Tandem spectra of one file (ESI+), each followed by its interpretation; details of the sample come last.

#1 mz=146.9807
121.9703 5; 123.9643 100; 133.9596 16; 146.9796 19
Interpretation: Reads as inorganic or metal-containing ion. (p = 0.80). Retention time: 591 s.

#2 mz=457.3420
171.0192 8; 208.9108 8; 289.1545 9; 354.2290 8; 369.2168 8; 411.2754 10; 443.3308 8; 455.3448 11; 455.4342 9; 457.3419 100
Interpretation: Ion formula probably C28H45N2O3+. This scan alone may not settle the call. Retention time: 594 s.

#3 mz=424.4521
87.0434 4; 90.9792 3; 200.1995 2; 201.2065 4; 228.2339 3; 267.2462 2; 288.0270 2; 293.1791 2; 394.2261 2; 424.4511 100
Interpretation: Ion formula probably C28H58NO+. Retention time: 598 s.

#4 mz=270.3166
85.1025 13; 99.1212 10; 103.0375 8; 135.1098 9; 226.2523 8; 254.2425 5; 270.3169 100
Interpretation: Ion formula probably C18H40N+. Retention time: 602 s.

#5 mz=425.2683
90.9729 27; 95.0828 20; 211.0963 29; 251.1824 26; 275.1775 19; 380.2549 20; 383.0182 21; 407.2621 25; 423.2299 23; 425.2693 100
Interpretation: Ion formula probably C27H37O4+. Some main peaks are unassigned, so the spectrum may be mixed. Retention time: 603 s.

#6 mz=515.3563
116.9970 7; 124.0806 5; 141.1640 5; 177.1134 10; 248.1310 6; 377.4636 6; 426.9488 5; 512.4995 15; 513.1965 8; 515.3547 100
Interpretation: Ion formula probably C28H51O8+. This scan alone may not settle the call. Retention time: 603 s.

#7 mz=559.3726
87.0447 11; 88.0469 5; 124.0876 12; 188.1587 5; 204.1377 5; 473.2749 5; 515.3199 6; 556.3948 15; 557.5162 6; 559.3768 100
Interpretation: By mass alone: 87.0447 C4H7O2+. No confident formula. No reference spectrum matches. Retention time: 605 s.

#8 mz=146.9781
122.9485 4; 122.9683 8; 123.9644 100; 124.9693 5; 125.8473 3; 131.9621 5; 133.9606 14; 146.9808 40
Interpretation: Reads as inorganic or metal-containing ion. (p = 0.80). Retention time: 613 s.

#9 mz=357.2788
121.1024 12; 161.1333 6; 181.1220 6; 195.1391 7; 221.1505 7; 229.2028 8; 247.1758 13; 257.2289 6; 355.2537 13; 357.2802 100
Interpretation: Ion formula probably C24H37O2+. Retention time: 614 s.

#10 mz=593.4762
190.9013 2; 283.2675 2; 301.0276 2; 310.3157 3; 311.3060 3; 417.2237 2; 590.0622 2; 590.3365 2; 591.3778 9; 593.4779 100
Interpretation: Ion formula probably C36H65O6+. This scan alone may not settle the call. Retention time: 616 s.

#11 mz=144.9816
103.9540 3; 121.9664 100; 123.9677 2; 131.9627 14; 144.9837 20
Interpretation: Reads as inorganic or metal-containing ion. (p = 0.80). Retention time: 617 s.

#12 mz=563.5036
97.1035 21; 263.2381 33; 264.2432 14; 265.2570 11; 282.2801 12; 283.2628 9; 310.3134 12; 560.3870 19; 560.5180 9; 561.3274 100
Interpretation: Ion formula probably C36H67O4+. Some main peaks are unassigned, so the spectrum may be mixed. Retention time: 618 s.

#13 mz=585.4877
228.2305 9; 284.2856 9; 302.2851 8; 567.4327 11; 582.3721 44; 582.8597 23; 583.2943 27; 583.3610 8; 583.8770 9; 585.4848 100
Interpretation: Ion formula probably C36H66NaO4+. Another ion of the same compound would help confirm this. Some main peaks are unassigned, so the spectrum may be mixed. Retention time: 618 s.

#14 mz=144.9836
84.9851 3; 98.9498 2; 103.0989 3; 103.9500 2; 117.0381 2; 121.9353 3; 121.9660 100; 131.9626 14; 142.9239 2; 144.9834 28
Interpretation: Reads as inorganic or metal-containing ion. (p = 0.80). Retention time: 620 s.

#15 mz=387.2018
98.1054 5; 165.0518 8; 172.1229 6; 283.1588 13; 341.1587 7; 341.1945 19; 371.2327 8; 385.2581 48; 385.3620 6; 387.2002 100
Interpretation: Precursor loses CH2O2 to 341.1945, C2H6O to 341.1587. No confident formula. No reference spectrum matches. Retention time: 624 s.

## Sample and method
Organism: Homo sapiens
Instrument: maXis
Study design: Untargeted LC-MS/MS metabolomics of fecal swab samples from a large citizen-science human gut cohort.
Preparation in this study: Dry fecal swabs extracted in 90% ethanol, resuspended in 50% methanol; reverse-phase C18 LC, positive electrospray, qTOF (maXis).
Material: feces
Clinical group: healthy
Extract: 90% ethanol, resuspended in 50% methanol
Study: AmericanGut3K dataset
